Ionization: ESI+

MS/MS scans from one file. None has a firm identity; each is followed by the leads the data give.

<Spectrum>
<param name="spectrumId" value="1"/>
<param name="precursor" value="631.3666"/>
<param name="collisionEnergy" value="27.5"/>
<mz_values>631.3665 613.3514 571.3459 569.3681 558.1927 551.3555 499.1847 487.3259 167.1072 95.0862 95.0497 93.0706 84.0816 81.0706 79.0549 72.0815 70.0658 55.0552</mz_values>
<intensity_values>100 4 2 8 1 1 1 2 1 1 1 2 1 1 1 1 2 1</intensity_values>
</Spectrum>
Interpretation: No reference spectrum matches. No confident formula. Losses from the precursor: C2H4O2 to 571.3459. Low-mass fragments fit 167.1072 C10H15O2+, 95.0862 C7H11+, 95.0497 C6H7O+, 93.0706 C7H9+, 81.0706 C6H9+, 79.0549 C6H7+.

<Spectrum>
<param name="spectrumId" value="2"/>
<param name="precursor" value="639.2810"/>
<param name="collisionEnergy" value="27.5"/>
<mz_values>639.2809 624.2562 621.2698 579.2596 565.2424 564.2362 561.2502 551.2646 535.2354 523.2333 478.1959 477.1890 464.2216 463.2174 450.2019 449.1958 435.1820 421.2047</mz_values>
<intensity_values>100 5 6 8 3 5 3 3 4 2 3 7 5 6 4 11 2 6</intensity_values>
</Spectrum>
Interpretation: C36H39N4O7+; most likely C36H38N4O7 as [M+H]+. No structure assigned. Class: Tetrapyrroles and derivatives.
Peak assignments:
639.2809 = C36H39N4O7+ precursor
579.2596 = C34H35N4O5+ (loss of C2H4O2)
564.2362 = C33H32N4O5+•
561.2502 = C34H33N4O4+ (loss of C2H6O3)
535.2354 = C32H31N4O4+ (loss of C4H8O3)
523.2333 = C28H33N3O7+•
477.1890 = C26H27N3O6+•
463.2174 = C34H27N2+ (loss of C2H12N2O7)
449.1958 = C27H29O6+ (loss of C9H10N4O)
421.2047 = C29H27NO2+•

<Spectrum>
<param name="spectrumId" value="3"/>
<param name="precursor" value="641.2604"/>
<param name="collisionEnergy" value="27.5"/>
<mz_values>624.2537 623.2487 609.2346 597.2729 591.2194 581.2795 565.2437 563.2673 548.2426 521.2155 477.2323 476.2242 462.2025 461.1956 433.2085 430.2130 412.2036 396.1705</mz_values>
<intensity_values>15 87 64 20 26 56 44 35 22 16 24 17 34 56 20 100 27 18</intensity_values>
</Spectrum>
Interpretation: C35H37N4O8+; most likely C35H36N4O8 as [M+H]+. No structure assigned.
Peak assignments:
609.2346 = C34H33N4O7+ (loss of CH4O)
597.2729 = C34H37N4O6+ (loss of CO2)
563.2673 = C34H35N4O4+ (loss of CH2O4)
521.2155 = C28H31N3O7+•
477.2323 = C32H31NO3+•
476.2242 = C32H30NO3+ (loss of C3H7N3O5)
462.2025 = C26H28N3O5+ (loss of C9H9NO3)
433.2085 = C21H29N4O6+
430.2130 = C26H28N3O3+
412.2036 = C26H26N3O2+
396.1705 = C25H22N3O2+

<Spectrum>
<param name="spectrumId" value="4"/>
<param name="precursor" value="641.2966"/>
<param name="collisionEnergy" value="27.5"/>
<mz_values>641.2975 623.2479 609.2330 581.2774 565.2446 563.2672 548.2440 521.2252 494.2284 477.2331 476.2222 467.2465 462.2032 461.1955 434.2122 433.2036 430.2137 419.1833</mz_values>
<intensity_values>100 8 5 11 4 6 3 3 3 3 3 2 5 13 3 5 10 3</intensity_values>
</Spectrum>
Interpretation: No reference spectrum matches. No confident formula. Losses from the precursor: C2H4O2 to 581.2774.

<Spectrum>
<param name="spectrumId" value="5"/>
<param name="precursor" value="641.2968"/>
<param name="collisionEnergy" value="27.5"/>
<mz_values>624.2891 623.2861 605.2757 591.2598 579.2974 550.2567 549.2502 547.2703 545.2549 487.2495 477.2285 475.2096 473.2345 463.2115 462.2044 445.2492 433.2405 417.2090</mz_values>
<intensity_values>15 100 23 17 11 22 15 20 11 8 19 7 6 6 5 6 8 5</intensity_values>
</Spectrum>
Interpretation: C36H41N4O7+; most likely C36H40N4O7 as [M+H]+. No structure assigned.
Peak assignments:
623.2861 = C36H39N4O6+ (loss of H2O)
605.2757 = C36H37N4O5+ (loss of 2 H2O)
591.2598 = C35H35N4O5+ (loss of CH6O2)
579.2974 = C35H39N4O4+ (loss of CH2O3)
550.2567 = C30H36N3O7+ (loss of C6H5N)
549.2502 = C33H33N4O4+ (loss of C3H8O3)
462.2044 = C26H28N3O5+ (loss of C10H13NO2)
445.2492 = C28H33N2O3+ (loss of C8H8N2O4)
433.2405 = C29H29N4+
417.2090 = C28H25N4+

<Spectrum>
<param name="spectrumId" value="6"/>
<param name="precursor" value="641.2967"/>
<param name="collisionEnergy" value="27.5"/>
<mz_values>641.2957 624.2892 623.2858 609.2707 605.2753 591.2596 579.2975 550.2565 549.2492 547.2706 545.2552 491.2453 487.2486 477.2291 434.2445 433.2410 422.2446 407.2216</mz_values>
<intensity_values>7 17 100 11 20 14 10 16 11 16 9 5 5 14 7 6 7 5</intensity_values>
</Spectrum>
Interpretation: C36H41N4O7+; most likely C36H40N4O7 as [M+H]+. No structure assigned. Class: Tetrapyrroles and derivatives.
Peak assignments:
641.2957 = C36H41N4O7+ precursor
623.2858 = C36H39N4O6+ (loss of H2O)
609.2707 = C35H37N4O6+ (loss of CH4O)
605.2753 = C36H37N4O5+ (loss of 2 H2O)
591.2596 = C35H35N4O5+ (loss of CH6O2)
579.2975 = C35H39N4O4+ (loss of CH2O3)
550.2565 = C30H36N3O7+ (loss of C6H5N)
549.2492 = C33H33N4O4+ (loss of C3H8O3)
487.2486 = C31H35O5+ (loss of C5H6N4O2)
434.2445 = C26H32N3O3+
422.2446 = C25H32N3O3+
407.2216 = C26H31O4+

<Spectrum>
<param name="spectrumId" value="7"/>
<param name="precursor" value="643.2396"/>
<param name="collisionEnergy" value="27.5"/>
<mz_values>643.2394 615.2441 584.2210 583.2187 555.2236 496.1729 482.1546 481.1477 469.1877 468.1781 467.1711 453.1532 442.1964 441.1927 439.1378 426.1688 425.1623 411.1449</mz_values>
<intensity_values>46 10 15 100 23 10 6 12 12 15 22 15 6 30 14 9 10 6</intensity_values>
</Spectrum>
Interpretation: C34H35N4O9+; most likely C34H34N4O9 as [M+H]+. No structure assigned.
Peak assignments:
643.2394 = C34H35N4O9+ precursor
583.2187 = C32H31N4O7+ (loss of C2H4O2)
555.2236 = C31H31N4O6+ (loss of C3H4O3)
496.1729 = C25H26N3O8+ (loss of C9H9NO)
481.1477 = C24H23N3O8+•
468.1781 = C24H26N3O7+ (loss of C10H9NO2)
453.1532 = C23H23N3O7+•
439.1378 = C22H21N3O7+•
425.1623 = C25H21N4O3+

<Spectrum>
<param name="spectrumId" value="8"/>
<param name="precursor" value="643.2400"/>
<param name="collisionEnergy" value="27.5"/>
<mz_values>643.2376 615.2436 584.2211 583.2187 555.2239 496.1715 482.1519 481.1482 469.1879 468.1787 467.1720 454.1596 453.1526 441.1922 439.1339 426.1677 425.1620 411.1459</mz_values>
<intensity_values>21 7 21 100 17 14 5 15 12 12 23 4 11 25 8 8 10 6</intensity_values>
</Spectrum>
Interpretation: Ion formula probably C34H35N4O9+.
Peak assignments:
643.2376 = C34H35N4O9+ precursor
583.2187 = C32H31N4O7+ (loss of C2H4O2)
555.2239 = C31H31N4O6+ (loss of C3H4O3)
496.1715 = C25H26N3O8+ (loss of C9H9NO)
481.1482 = C24H23N3O8+•
453.1526 = C23H23N3O7+•
439.1339 = C31H19O3+
426.1677 = C22H24N3O6+
425.1620 = C25H21N4O3+

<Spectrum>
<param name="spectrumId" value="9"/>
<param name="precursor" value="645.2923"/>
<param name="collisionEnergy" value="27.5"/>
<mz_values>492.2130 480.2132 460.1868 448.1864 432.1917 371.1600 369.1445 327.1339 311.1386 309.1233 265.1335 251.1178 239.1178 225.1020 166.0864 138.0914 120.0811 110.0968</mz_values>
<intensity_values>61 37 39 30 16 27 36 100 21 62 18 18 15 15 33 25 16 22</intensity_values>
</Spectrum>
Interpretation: [M+H]+ of C35H40N4O8; a weak lead is C=CC1=C(C)C(CC2=NC(=C3c4[nH]c(Cc5[nH]c(C=O)c(C)c5CCO)c(C)c4C(=O)C3C(=O)OC)C(CCC(=O)O)C2C)NC1=O or something close to it.
Peak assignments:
492.2130 = C27H30N3O6+ (loss of C8H11NO2)
480.2132 = C26H30N3O6+ (loss of C9H11NO2)
460.1868 = C26H26N3O5+ (loss of C9H15NO3)
448.1864 = C25H26N3O5+ (loss of C10H15NO3)
432.1917 = C25H26N3O4+
371.1600 = C20H23N2O5+
369.1445 = C20H21N2O5+
327.1339 = C18H19N2O4+
309.1233 = C18H17N2O3+
265.1335 = C17H17N2O+
251.1178 = C16H15N2O+
239.1178 = C15H15N2O+
225.1020 = C14H13N2O+
166.0864 = C9H12NO2+
138.0914 = C8H12NO+
120.0811 = C8H10N+
110.0968 = C7H12N+
Possible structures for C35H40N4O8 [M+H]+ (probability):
C=CC1=C(C)C(CC2=NC(=C3c4[nH]c(Cc5[nH]c(C=O)c(C)c5CCO)c(C)c4C(=O)C3C(=O)OC)C(CCC(=O)O)C2C)NC1=O, p=17%
none of these, p=83%

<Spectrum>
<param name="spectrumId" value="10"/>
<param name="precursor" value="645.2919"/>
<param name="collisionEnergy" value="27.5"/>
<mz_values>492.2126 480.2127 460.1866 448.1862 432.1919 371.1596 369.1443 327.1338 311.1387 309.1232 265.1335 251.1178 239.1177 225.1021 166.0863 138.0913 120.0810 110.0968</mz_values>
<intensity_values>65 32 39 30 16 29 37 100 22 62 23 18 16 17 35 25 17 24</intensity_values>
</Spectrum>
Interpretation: [M+H]+ of C35H40N4O8; a weak lead is C=CC1=C(C)C(CC2=NC(=C3c4[nH]c(Cc5[nH]c(C=O)c(C)c5CCO)c(C)c4C(=O)C3C(=O)OC)C(CCC(=O)O)C2C)NC1=O or something close to it.
Peak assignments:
492.2126 = C27H30N3O6+ (loss of C8H11NO2)
480.2127 = C26H30N3O6+ (loss of C9H11NO2)
460.1866 = C26H26N3O5+ (loss of C9H15NO3)
448.1862 = C25H26N3O5+ (loss of C10H15NO3)
432.1919 = C25H26N3O4+
369.1443 = C20H21N2O5+
327.1338 = C18H19N2O4+
309.1232 = C18H17N2O3+
265.1335 = C17H17N2O+
251.1178 = C16H15N2O+
239.1177 = C15H15N2O+
225.1021 = C14H13N2O+
166.0863 = C9H12NO2+
138.0913 = C8H12NO+
120.0810 = C8H10N+
110.0968 = C7H12N+
Possible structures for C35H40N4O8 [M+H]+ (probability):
C=CC1=C(C)C(CC2=NC(=C3c4[nH]c(Cc5[nH]c(C=O)c(C)c5CCO)c(C)c4C(=O)C3C(=O)OC)C(CCC(=O)O)C2C)NC1=O, p=17%
none of these, p=83%

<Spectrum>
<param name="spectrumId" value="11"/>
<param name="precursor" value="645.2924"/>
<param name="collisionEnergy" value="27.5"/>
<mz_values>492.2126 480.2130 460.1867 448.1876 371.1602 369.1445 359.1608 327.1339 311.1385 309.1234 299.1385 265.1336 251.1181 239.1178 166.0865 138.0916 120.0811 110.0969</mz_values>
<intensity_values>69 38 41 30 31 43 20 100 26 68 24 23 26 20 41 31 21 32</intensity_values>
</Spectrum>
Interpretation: [M+H]+ of C35H40N4O8; a weak lead is C=CC1=C(C)C(CC2=NC(=C3c4[nH]c(Cc5[nH]c(C=O)c(C)c5CCO)c(C)c4C(=O)C3C(=O)OC)C(CCC(=O)O)C2C)NC1=O or something close to it. Class: Tetrapyrroles and derivatives.
Peak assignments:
492.2126 = C27H30N3O6+ (loss of C8H11NO2)
480.2130 = C26H30N3O6+ (loss of C9H11NO2)
460.1867 = C26H26N3O5+ (loss of C9H15NO3)
448.1876 = C25H26N3O5+ (loss of C10H15NO3)
371.1602 = C20H23N2O5+
369.1445 = C20H21N2O5+
359.1608 = C19H23N2O5+
327.1339 = C18H19N2O4+
309.1234 = C18H17N2O3+
265.1336 = C17H17N2O+
251.1181 = C16H15N2O+
239.1178 = C15H15N2O+
166.0865 = C9H12NO2+
138.0916 = C8H12NO+
120.0811 = C8H10N+
110.0969 = C7H12N+
Possible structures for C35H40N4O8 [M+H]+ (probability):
C=CC1=C(C)C(CC2=NC(=C3c4[nH]c(Cc5[nH]c(C=O)c(C)c5CCO)c(C)c4C(=O)C3C(=O)OC)C(CCC(=O)O)C2C)NC1=O, p=17%
none of these, p=83%

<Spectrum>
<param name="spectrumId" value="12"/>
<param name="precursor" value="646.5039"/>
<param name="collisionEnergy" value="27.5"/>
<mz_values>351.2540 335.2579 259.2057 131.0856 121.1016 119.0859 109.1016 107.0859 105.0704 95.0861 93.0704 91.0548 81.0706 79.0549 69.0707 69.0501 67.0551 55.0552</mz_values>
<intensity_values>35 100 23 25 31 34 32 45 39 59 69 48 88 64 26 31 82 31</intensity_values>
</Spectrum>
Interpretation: Ion formula probably C39H68NO6+.
Peak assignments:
351.2540 = C21H35O4+
335.2579 = C21H35O3+
259.2057 = C18H27O+
131.0856 = C10H11+
121.1016 = C9H13+
119.0859 = C9H11+
109.1016 = C8H13+
107.0859 = C8H11+
105.0704 = C8H9+
95.0861 = C7H11+
93.0704 = C7H9+
91.0548 = C7H7+
81.0706 = C6H9+
79.0549 = C6H7+
69.0707 = C5H9+
67.0551 = C5H7+
55.0552 = C4H7+

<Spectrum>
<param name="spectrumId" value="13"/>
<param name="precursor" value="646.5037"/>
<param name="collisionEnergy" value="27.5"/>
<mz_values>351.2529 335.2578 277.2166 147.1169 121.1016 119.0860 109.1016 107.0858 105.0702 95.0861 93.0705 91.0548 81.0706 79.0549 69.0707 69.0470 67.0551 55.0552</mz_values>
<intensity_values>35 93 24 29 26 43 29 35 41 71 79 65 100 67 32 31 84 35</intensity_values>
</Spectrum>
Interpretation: Ion formula probably C39H68NO6+.
Peak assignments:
351.2529 = C21H35O4+
335.2578 = C21H35O3+
277.2166 = C18H29O2+
147.1169 = C11H15+
121.1016 = C9H13+
119.0860 = C9H11+
109.1016 = C8H13+
107.0858 = C8H11+
105.0702 = C8H9+
95.0861 = C7H11+
93.0705 = C7H9+
91.0548 = C7H7+
81.0706 = C6H9+
79.0549 = C6H7+
69.0707 = C5H9+
67.0551 = C5H7+
55.0552 = C4H7+

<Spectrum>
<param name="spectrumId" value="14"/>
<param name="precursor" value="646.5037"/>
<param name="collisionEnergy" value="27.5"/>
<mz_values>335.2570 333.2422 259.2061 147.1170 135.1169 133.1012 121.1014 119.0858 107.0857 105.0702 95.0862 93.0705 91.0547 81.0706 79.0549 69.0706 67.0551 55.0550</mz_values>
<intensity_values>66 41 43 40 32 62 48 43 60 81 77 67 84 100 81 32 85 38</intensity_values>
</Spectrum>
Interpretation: Ion formula probably C39H68NO6+.
Peak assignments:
333.2422 = C21H33O3+
259.2061 = C18H27O+
147.1170 = C11H15+
135.1169 = C10H15+
133.1012 = C10H13+
121.1014 = C9H13+
119.0858 = C9H11+
107.0857 = C8H11+
105.0702 = C8H9+
95.0862 = C7H11+
93.0705 = C7H9+
91.0547 = C7H7+
81.0706 = C6H9+
79.0549 = C6H7+
69.0706 = C5H9+
67.0551 = C5H7+
55.0550 = C4H7+

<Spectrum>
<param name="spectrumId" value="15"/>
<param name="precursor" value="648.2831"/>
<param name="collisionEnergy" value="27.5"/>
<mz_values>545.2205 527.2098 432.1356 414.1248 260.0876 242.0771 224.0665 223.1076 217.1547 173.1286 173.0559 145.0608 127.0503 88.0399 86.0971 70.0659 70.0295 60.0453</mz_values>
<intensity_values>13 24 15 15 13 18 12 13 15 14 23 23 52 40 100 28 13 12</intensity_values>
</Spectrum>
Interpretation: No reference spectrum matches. No confident formula. Low-mass fragments fit 173.1286 C8H17N2O2+, 173.0559 C6H9N2O4+, 145.0608 C5H9N2O3+, 127.0503 C5H7N2O2+, 88.0399 C3H6NO2+, 86.0971 C5H12N+. Commonly read as 86.0971 (leucine or isoleucine immonium), though other structures fit.

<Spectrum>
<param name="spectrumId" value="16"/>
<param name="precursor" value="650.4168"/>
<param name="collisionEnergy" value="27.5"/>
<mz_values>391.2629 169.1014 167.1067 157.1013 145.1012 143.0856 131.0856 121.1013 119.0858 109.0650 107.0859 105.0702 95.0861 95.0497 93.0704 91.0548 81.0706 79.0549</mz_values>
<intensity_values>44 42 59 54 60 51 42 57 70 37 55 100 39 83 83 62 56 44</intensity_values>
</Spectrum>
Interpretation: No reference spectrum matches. Ranked ion formulas (unconfirmed): C38H56N3O6+ (96% of fragment height). Low-mass fragments fit 169.1014 C13H13+, 157.1013 C12H13+, 145.1012 C11H13+, 143.0856 C11H11+, 131.0856 C10H11+, 121.1013 C9H13+, 119.0858 C9H11+, 109.0650 C7H9O+, 107.0859 C8H11+, 105.0702 C8H9+, 95.0861 C7H11+, 95.0497 C6H7O+, 93.0704 C7H9+, 91.0548 C7H7+, 81.0706 C6H9+. Commonly read as 91.0548 (benzyl or tropylium), though other structures fit.

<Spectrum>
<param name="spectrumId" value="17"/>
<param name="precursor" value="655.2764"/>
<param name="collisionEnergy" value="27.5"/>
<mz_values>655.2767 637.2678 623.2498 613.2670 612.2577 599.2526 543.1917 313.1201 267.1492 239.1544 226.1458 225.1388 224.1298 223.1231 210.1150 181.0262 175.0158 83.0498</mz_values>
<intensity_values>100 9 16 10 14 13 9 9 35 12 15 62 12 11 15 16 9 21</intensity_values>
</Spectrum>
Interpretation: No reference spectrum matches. No confident formula. Losses from the precursor: H2O to 637.2678, CH4O to 623.2498, C2H2O to 613.2670. Low-mass fragments fit 83.0498 C5H7O+.

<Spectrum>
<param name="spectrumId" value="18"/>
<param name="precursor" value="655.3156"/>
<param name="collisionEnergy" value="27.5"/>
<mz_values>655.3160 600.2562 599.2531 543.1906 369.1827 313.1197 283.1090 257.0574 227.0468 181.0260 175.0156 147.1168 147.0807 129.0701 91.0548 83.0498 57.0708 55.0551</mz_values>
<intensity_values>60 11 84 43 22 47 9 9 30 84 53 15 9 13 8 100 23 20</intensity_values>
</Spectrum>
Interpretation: Ion formula probably C33H53O9P2+.
Peak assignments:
655.3160 = C33H53O9P2+ precursor
599.2531 = C29H45O9P2+ (loss of C4H8)
543.1906 = C25H37O9P2+ (loss of C8H16)
369.1827 = C19H30O5P+
313.1197 = C15H22O5P+
257.0574 = C11H14O5P+
227.0468 = C10H12O4P+
181.0260 = C5H10O5P+
175.0156 = C6H8O4P+
147.1168 = C11H15+
147.0807 = C10H11O+
129.0701 = C10H9+
91.0548 = C7H7+
83.0498 = C5H7O+
57.0708 = C4H9+
55.0551 = C4H7+
Possible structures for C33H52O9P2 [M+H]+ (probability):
CC(C)(C)c1ccc(OP(=O)(O)OCC2(CO)COP(=O)(Oc3ccc(C(C)(C)C)cc3C(C)(C)C)OC2)c(C(C)(C)C)c1 (in silico), p=13%
none of these, p=87%

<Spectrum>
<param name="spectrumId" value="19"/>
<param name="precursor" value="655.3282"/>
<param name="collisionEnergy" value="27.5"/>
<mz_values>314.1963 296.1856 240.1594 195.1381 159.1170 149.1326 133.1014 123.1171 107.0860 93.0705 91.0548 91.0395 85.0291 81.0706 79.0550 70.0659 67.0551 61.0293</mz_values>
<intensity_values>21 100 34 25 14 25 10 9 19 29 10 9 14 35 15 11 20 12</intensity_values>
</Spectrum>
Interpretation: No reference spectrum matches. Ranked ion formulas (unconfirmed): C28H51N2O15+ (79% of fragment height). Low-mass fragments fit 159.1170 C12H15+, 149.1326 C11H17+, 133.1014 C10H13+, 123.1171 C9H15+, 107.0860 C8H11+, 93.0705 C7H9+, 91.0548 C7H7+, 91.0395 C3H7O3+, 85.0291 C4H5O2+, 81.0706 C6H9+.

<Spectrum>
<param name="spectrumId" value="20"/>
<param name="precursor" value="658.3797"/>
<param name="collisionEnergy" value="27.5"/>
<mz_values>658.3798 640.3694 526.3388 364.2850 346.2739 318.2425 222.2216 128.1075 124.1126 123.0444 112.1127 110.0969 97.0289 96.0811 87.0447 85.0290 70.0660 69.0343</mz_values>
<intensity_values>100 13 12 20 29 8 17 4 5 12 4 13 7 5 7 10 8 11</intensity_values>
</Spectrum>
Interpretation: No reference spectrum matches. Ranked ion formulas (unconfirmed): C33H56NO12+ (90% of fragment height). Assuming C33H56NO12+: assigned ions: 640.3694 C33H54NO11+, 526.3388 C28H48NO8+, 364.2850 C22H38NO3+, 346.2739 C22H36NO2+, 318.2425 C20H32NO2+, 222.2216 C15H28N+, 128.1075 C7H14NO+, 124.1126 C8H14N+, 123.0444 C7H7O2+, 112.1127 C7H14N+, 110.0969 C7H12N+, 97.0289 C5H5O2+, 96.0811 C6H10N+, 87.0447 C4H7O2+, 85.0290 C4H5O2+, 70.0660 C4H8N+, 69.0343 C4H5O+. Losses from the precursor: H2O to 640.3694, C5H8O4 to 526.3388.

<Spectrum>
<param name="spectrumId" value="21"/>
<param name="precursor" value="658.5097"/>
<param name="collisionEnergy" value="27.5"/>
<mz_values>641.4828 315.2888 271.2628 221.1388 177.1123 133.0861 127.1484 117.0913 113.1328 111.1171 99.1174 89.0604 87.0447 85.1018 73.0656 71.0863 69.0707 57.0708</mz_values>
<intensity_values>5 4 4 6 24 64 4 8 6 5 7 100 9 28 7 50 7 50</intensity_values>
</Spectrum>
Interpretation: [M+NH4]+ of C33H68O11; a weak lead is C13-Alcohol-10-ethoxylate, CCCCCCCCCCCCCOCCOCCOCCOCCOCCOCCOCCOCCOCCOCCO or something close to it.
Peak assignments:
641.4828 = C33H69O11+ (loss of NH3)
221.1388 = C10H21O5+
177.1123 = C8H17O4+
133.0861 = C6H13O3+
117.0913 = C6H13O2+
113.1328 = C8H17+
111.1171 = C8H15+
99.1174 = C7H15+
89.0604 = C4H9O2+
87.0447 = C4H7O2+
85.1018 = C6H13+
73.0656 = C4H9O+
71.0863 = C5H11+
69.0707 = C5H9+
57.0708 = C4H9+
Possible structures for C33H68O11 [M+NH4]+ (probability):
C13-Alcohol-10-ethoxylate, CCCCCCCCCCCCCOCCOCCOCCOCCOCCOCCOCCOCCOCCOCCO, p=38%
CC(C)CCCCCCCCCCOCCOCCOCCOCCOCCOCCOCCOCCOCCOCCO, p=4%
none of these, p=58%

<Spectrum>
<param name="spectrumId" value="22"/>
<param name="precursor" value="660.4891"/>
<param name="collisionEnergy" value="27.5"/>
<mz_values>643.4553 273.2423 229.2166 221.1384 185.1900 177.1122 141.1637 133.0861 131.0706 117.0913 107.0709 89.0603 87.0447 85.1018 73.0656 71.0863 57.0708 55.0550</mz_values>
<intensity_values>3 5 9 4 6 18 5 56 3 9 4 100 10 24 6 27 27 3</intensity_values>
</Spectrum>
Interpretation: [M+NH4]+ of C32H66O12; a weak lead is CCCCCCCCCCOCCOCCOCCOCCOCCOCCOCCOCCOCCOCCOCCO or something close to it.
Peak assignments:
273.2423 = C16H33O3+
229.2166 = C14H29O2+
221.1384 = C10H21O5+
185.1900 = C12H25O+
177.1122 = C8H17O4+
141.1637 = C10H21+
133.0861 = C6H13O3+
117.0913 = C6H13O2+
89.0603 = C4H9O2+
87.0447 = C4H7O2+
85.1018 = C6H13+
73.0656 = C4H9O+
71.0863 = C5H11+
57.0708 = C4H9+
Possible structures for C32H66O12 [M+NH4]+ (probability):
CCCCCCCCCCOCCOCCOCCOCCOCCOCCOCCOCCOCCOCCOCCO, p=60%
none of these, p=40%

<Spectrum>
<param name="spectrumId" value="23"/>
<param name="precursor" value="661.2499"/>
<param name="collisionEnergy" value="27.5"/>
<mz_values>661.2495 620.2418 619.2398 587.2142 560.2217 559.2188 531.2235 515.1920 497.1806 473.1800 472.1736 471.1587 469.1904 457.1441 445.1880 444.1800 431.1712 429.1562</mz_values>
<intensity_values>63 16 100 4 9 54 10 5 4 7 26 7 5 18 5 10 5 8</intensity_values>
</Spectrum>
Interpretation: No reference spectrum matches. No confident formula. Losses from the precursor: C2H2O to 619.2398.

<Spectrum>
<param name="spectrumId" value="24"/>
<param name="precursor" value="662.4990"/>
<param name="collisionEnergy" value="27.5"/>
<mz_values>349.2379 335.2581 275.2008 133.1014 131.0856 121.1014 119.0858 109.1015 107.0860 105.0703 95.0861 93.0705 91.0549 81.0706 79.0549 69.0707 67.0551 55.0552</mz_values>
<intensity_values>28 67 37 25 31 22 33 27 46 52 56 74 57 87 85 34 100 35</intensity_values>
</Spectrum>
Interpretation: Ion formula probably C39H68NO7+.
Peak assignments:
349.2379 = C21H33O4+
335.2581 = C21H35O3+
275.2008 = C18H27O2+
133.1014 = C10H13+
131.0856 = C10H11+
121.1014 = C9H13+
119.0858 = C9H11+
109.1015 = C8H13+
107.0860 = C8H11+
105.0703 = C8H9+
95.0861 = C7H11+
93.0705 = C7H9+
91.0549 = C7H7+
81.0706 = C6H9+
79.0549 = C6H7+
69.0707 = C5H9+
67.0551 = C5H7+
55.0552 = C4H7+

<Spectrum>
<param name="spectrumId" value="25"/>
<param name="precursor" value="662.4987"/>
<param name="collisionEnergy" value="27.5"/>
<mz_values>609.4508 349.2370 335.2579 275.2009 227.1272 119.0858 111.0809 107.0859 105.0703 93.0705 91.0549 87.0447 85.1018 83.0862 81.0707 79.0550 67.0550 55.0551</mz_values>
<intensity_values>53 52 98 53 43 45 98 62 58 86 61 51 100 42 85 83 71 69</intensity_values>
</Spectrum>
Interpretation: Ion formula probably C39H68NO7+.
Peak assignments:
609.4508 = C39H61O5+ (loss of 2 H2O + NH3)
349.2370 = C21H33O4+
335.2579 = C21H35O3+
275.2009 = C18H27O2+
119.0858 = C9H11+
111.0809 = C7H11O+
107.0859 = C8H11+
105.0703 = C8H9+
93.0705 = C7H9+
91.0549 = C7H7+
87.0447 = C4H7O2+
85.1018 = C6H13+
83.0862 = C6H11+
81.0707 = C6H9+
79.0550 = C6H7+
67.0550 = C5H7+
55.0551 = C4H7+
